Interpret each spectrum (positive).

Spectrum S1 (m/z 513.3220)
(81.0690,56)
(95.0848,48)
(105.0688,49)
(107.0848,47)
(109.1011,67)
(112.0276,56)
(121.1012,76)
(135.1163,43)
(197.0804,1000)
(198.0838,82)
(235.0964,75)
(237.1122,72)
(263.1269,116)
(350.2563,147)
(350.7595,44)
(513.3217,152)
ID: Fragments with one fitting formula: 121.1012 C9H13+, 109.1011 C8H13+. No confident formula. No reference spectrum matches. tR 891 s.

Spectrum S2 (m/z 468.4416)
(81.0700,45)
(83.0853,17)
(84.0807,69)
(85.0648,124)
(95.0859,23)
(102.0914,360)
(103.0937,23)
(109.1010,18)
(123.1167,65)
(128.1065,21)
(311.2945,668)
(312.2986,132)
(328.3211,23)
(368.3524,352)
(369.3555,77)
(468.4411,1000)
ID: [M+H]+ of C29H57NO3; a weak lead is CCCCCCCCCCCCCCCCCC(=O)OCCN1C(C)(C)CC(O)CC1(C)C or something close to it. Class: Fatty Acyls. tR 903 s.
Peaks: 468.4411: C29H58NO3+ precursor; 368.3524: C23H46NO2+ (loss of C6H12O); 311.2945: C20H39O2+ (loss of C9H19NO); 123.1167: C9H15+; 102.0914: C5H12NO+; 85.0648: C5H9O+; 84.0807: C5H10N+; 81.0700: C6H9+
Candidates for C29H57NO3 [M+H]+, with the chance of each: CCCCCCCCCCCCCCCCCC(=O)OCCN1C(C)(C)CC(O)CC1(C)C (59%); none of these (41%)

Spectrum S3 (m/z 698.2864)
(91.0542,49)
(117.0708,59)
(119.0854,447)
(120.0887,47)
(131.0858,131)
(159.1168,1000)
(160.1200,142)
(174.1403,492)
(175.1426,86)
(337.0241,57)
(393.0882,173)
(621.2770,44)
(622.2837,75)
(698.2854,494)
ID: Fragments with one fitting formula: 159.1168 C12H15+, 131.0858 C10H11+, 119.0854 C9H11+. No confident formula. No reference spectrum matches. tR 909 s.

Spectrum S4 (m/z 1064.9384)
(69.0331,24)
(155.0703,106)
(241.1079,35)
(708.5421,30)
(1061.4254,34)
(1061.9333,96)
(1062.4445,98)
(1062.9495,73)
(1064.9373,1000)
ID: Fragments with one fitting formula: 155.0703 C8H11O3+, 69.0331 C4H5O+. No confident formula. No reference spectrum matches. tR 928 s.

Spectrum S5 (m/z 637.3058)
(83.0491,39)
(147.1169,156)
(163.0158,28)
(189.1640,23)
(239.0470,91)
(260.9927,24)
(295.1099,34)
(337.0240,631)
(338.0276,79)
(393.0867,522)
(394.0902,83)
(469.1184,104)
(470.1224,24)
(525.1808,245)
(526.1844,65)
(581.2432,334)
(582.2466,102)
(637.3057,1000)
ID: Tentative composition C33H51O8P2+. tR 943 s.
Peaks: 637.3057: C33H51O8P2+ precursor; 581.2432: C29H43O8P2+ (loss of C4H8); 525.1808: C25H35O8P2+ (loss of C8H16); 469.1184: C21H27O8P2+ (loss of C12H24); 393.0867: C15H23O8P2+; 337.0240: C11H15O8P2+; 295.1099: C15H20O4P+; 239.0470: C11H12O4P+; 163.0158: C5H8O4P+; 147.1169: C11H15+; 83.0491: C5H7O+
Candidates for C33H50O8P2 [M+H]+, with the chance of each: CC(C)(C)c1ccc(OP2(=O)OCC3(CO2)COP(=O)(Oc2ccc(C(C)(C)C)cc2C(C)(C)C)OC3)c(C(C)(C)C)c1 (47%); none of these (53%)

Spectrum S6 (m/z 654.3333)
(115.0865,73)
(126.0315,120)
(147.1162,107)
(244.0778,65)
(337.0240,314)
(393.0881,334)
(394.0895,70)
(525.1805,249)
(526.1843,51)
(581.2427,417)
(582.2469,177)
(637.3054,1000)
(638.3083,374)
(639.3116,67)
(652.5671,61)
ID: Tentative composition C33H54NO8P2+. This scan alone may not settle the call. tR 949 s.
Peaks: 637.3054: C33H51O8P2+ (loss of NH3); 581.2427: C29H43O8P2+ (loss of C4H11N); 525.1805: C25H35O8P2+ (loss of C8H19N); 393.0881: C18H21NO5P2+•; 337.0240: C11H15O8P2+; 147.1162: C11H15+

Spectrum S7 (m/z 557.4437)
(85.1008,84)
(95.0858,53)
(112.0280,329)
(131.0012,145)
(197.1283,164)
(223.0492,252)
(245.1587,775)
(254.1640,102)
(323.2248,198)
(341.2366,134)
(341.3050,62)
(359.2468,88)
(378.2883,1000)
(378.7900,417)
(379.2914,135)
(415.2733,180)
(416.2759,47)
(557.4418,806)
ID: Fragments with one fitting formula: 95.0858 C7H11+, 85.1008 C6H13+. No confident formula. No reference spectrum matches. tR 973 s.

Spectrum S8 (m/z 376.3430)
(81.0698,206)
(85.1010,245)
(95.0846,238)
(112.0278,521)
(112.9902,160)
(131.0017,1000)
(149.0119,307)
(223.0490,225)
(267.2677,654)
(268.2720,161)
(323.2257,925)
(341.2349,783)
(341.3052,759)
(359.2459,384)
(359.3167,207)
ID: The ion is C21H46NO4+. Much of the strong signal is not assigned to this ion. tR 974 s.

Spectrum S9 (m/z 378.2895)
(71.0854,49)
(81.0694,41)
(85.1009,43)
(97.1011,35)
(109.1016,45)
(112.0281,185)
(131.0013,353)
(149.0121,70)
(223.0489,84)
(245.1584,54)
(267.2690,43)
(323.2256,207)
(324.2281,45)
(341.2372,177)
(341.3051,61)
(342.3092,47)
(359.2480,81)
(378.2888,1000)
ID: Fragments with one fitting formula: 109.1016 C8H13+, 97.1011 C7H13+, 85.1009 C6H13+, 81.0694 C6H9+, 71.0854 C5H11+. No confident formula. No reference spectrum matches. tR 976 s.

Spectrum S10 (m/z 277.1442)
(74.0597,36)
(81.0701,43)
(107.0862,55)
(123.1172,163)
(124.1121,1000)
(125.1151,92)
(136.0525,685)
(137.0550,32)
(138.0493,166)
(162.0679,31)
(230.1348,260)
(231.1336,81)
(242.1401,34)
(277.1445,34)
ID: Fragments with one fitting formula: 124.1121 C8H14N+, 123.1172 C9H15+. No confident formula. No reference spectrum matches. tR 979 s.

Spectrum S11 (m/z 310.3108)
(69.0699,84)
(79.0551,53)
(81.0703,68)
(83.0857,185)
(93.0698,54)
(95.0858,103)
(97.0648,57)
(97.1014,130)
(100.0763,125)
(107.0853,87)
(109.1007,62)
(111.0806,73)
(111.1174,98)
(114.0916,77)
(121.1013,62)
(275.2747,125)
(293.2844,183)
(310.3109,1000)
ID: Likely the lipid FA 20:1 amide (C20H39NO, [M+H]+). tR 981 s.
Peaks: 310.3109: C20H40NO+ precursor; 293.2844: C20H37O+ (loss of NH3); 121.1013: C9H13+ (loss of C11H27NO); 114.0916: C6H12NO+ (loss of C14H28); 111.1174: C8H15+ (loss of C12H25NO); 111.0806: C7H11O+ (loss of C13H29N); 109.1007: C8H13+; 107.0853: C8H11+; 100.0763: C5H10NO+; 97.1014: C7H13+; 97.0648: C6H9O+; 95.0858: C7H11+; 93.0698: C7H9+; 83.0857: C6H11+; 81.0703: C6H9+; 79.0551: C6H7+; 69.0699: C5H9+

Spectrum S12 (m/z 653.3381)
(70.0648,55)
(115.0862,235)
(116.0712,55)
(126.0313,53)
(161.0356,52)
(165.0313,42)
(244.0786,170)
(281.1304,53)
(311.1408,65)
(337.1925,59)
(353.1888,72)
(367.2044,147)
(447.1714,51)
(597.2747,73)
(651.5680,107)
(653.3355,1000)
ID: Neutral losses: C4H8 to 597.2747. Fragments with one fitting formula: 115.0862 C5H11N2O+, 70.0648 C4H8N+. Often a marker: 70.0648 (proline immonium); isomers are possible. No confident formula. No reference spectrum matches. tR 996 s.

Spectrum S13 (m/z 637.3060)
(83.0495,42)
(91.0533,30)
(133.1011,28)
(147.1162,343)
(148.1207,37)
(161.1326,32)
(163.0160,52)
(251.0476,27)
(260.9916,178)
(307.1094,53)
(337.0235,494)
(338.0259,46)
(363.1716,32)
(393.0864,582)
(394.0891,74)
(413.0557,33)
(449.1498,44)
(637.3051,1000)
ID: Fragments with one fitting formula: 161.1326 C12H17+, 147.1162 C11H15+, 83.0495 C5H7O+. No confident formula. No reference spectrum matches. tR 1013 s.

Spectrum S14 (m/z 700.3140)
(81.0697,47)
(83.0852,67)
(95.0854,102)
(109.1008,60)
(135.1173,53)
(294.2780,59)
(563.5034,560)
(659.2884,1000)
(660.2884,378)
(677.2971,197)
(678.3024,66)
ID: Fragments with one fitting formula: 135.1173 C10H15+, 109.1008 C8H13+, 95.0854 C7H11+, 83.0852 C6H11+. No confident formula. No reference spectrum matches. tR 1013 s.

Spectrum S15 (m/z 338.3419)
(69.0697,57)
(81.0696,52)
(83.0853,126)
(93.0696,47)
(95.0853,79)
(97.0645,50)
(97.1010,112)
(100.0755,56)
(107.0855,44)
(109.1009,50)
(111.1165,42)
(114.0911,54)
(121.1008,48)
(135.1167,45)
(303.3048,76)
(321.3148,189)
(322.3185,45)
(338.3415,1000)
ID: Likely formula C22H43NO ([M+H]+, ion C22H44NO+). Class: Fatty Acyls. tR 1067 s.
Peaks: 338.3415: C22H44NO+ precursor; 321.3148: C22H41O+ (loss of NH3); 303.3048: C22H39+ (loss of H2O + NH3); 135.1167: C10H15+; 121.1008: C9H13+; 114.0911: C6H12NO+; 111.1165: C8H15+; 109.1009: C8H13+; 107.0855: C8H11+; 100.0755: C5H10NO+; 97.1010: C7H13+; 97.0645: C6H9O+; 95.0853: C7H11+; 93.0696: C7H9+; 83.0853: C6H11+; 81.0696: C6H9+; 69.0697: C5H9+

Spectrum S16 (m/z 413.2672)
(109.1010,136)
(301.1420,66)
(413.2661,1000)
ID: The ion is C24H38NaO4+. This scan alone may not settle the call. tR 1068 s.
Peaks: 413.2661: C24H38NaO4+ precursor; 109.1010: C8H13+
Candidates for C24H38O4 [M+Na]+, with the chance of each: Dioctyl Phthalate, CCCCCCCCOC(=O)c1ccccc1C(=O)OCCCCCCCC (28%); Diisooctyl phthalate, CC(C)CCCCCOC(=O)c1ccccc1C(=O)OCCCCCC(C)C (5%); none of these (67%)

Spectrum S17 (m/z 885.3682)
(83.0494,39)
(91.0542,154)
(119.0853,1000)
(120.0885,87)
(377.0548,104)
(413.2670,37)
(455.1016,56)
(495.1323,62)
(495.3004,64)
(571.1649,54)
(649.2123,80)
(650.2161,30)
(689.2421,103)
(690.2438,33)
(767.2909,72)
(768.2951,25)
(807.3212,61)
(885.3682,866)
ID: [M+H]+ of C53H58O8P2; best candidate, uncertain: CC(C)(c1ccccc1)c1ccc(OP2(=O)OCC3(CO2)COP(=O)(Oc2ccc(C(C)(C)c4ccccc4)cc2C(C)(C)c2ccccc2)OC3)c(C(C)(C)c2ccccc2)c1. This scan alone may not settle the call. tR 1072 s.
Peaks: 885.3682: C53H59O8P2+ precursor; 807.3212: C47H53O8P2+ (loss of C6H6); 495.1323: C23H29O8P2+; 455.1016: C20H25O8P2+; 377.0548: C14H19O8P2+; 119.0853: C9H11+; 91.0542: C7H7+
Candidates for C53H58O8P2 [M+H]+, with the chance of each: CC(C)(c1ccccc1)c1ccc(OP2(=O)OCC3(CO2)COP(=O)(Oc2ccc(C(C)(C)c4ccccc4)cc2C(C)(C)c2ccccc2)OC3)c(C(C)(C)c2ccccc2)c1 (52%); none of these (48%)

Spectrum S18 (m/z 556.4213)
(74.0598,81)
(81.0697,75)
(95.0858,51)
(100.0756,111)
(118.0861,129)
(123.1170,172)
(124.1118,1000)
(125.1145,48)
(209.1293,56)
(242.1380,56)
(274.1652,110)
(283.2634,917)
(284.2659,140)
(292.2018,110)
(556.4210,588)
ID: Tentative formulas, best first: C31H58NO7+ (85% of fragment height). Under C31H58NO7+: fragment formulas: 283.2634 C18H35O2+, 274.1652 C13H24NO5+, 242.1380 C12H20NO4+, 124.1118 C8H14N+, 123.1170 C9H15+, 118.0861 C5H12NO2+, 100.0756 C5H10NO+, 95.0858 C7H11+, 81.0697 C6H9+, 74.0598 C3H8NO+. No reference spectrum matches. tR 1116 s.

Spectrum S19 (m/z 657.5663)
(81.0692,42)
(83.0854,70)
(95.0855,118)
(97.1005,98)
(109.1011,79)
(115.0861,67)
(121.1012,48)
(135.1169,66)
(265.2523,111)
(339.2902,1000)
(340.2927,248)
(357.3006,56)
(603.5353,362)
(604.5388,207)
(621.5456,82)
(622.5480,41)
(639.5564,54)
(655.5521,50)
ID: Tentative composition C39H77O7+. tR 1135 s.
Peaks: 639.5564: C39H75O6+ (loss of H2O); 621.5456: C39H73O5+ (loss of 2 H2O); 603.5353: C39H71O4+ (loss of 3 H2O); 357.3006: C21H41O4+; 339.2902: C21H39O3+; 265.2523: C18H33O+; 135.1169: C10H15+; 121.1012: C9H13+; 109.1011: C8H13+; 97.1005: C7H13+; 95.0855: C7H11+; 83.0854: C6H11+; 81.0692: C6H9+

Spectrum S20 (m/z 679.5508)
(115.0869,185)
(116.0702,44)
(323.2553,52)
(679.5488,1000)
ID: Tentative composition C39H76NaO7+. This ion alone may not settle the call. tR 1135 s.

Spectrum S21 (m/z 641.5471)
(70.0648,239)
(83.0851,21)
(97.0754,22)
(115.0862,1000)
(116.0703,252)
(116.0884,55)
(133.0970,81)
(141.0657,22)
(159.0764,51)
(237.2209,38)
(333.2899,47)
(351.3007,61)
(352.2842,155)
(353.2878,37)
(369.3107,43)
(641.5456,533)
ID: Likely formula C37H72N2O6 ([M+H]+, ion C37H73N2O6+). Class: Carboxylic acids and derivatives. tR 1143 s.
Peaks: 641.5456: C37H73N2O6+ precursor; 369.3107: C21H41N2O3+; 352.2842: C21H38NO3+; 351.3007: C21H39N2O2+; 333.2899: C21H37N2O+; 159.0764: C6H11N2O3+; 133.0970: C5H13N2O2+; 116.0703: C5H10NO2+; 115.0862: C5H11N2O+; 70.0648: C4H8N+

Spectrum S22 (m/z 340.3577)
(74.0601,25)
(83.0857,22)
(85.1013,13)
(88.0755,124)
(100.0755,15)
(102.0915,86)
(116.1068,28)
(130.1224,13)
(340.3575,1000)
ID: [M+H]+ of C22H45NO; a weak lead is Docosanamide, CCCCCCCCCCCCCCCCCCCCCC(N)=O or something close to it. Class: Fatty Acyls. tR 1145 s.
Peaks: 340.3575: C22H46NO+ precursor; 130.1224: C7H16NO+; 116.1068: C6H14NO+; 102.0915: C5H12NO+; 100.0755: C5H10NO+; 88.0755: C4H10NO+; 85.1013: C6H13+; 83.0857: C6H11+; 74.0601: C3H8NO+
Candidates for C22H45NO [M+H]+, with the chance of each: Docosanamide, CCCCCCCCCCCCCCCCCCCCCC(N)=O (68%); amylamine-C17:0, CCCCCCCCCCCCCCCCC(=O)NCCCCC (4%); none of these (28%)

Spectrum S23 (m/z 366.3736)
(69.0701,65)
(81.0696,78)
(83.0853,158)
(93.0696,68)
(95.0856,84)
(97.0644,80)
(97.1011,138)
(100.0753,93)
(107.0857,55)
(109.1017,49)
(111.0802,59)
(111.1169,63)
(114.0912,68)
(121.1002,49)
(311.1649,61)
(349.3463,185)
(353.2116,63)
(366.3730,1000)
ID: Likely formula C24H47NO ([M+H]+, ion C24H48NO+). Class: Fatty Acyls. tR 1147 s.
Peaks: 366.3730: C24H48NO+ precursor; 349.3463: C24H45O+ (loss of NH3); 121.1002: C9H13+; 114.0912: C6H12NO+; 111.1169: C8H15+; 111.0802: C7H11O+; 109.1017: C8H13+; 107.0857: C8H11+; 100.0753: C5H10NO+; 97.1011: C7H13+; 97.0644: C6H9O+; 95.0856: C7H11+; 93.0696: C7H9+; 83.0853: C6H11+; 81.0696: C6H9+; 69.0701: C5H9+

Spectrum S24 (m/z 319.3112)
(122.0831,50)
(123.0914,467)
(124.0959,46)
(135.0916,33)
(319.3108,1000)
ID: [M]+ of C21H39N2; probably N,N-dimethyl-1-tetradecylpyridin-1-ium-4-amine, CCCCCCCCCCCCCC[n+]1ccc(N(C)C)cc1 or a near isomer. tR 1148 s.
Peaks: 319.3108: C21H39N2+ precursor; 135.0916: C8H11N2+ (loss of C13H28); 123.0914: C7H11N2+ (loss of C14H28); 122.0831: C7H10N2+•
Candidates for C21H39N2 [M]+, with the chance of each: N,N-dimethyl-1-tetradecylpyridin-1-ium-4-amine, CCCCCCCCCCCCCC[n+]1ccc(N(C)C)cc1 (71%); none of these (29%)

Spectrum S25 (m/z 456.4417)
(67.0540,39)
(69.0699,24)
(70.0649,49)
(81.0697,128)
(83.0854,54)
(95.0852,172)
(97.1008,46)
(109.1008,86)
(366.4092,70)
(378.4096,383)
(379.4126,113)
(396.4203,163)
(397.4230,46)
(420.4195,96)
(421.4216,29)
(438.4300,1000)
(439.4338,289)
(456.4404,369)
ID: Likely the lipid Cer 28:0;O2 (C28H57NO3, [M+H]+). tR 1153 s.
Peaks: 456.4404: C28H58NO3+ precursor; 438.4300: C28H56NO2+ (loss of H2O); 420.4195: C28H54NO+ (loss of 2 H2O); 396.4203: C26H54NO+ (loss of C2H4O2); 378.4096: C26H52N+ (loss of C2H6O3); 366.4092: C25H52N+ (loss of C3H6O3); 109.1008: C8H13+; 97.1008: C7H13+; 95.0852: C7H11+; 83.0854: C6H11+; 81.0697: C6H9+; 70.0649: C4H8N+

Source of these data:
Sample origin: Burkholderia
Instrument: impact
Genotype: wild type
Strain: Burkholderia cenocepacia K56-2
Extract: ethyl acetate
Medium: LB
Dataset: Burkholderia trimethoprim LB
MassIVE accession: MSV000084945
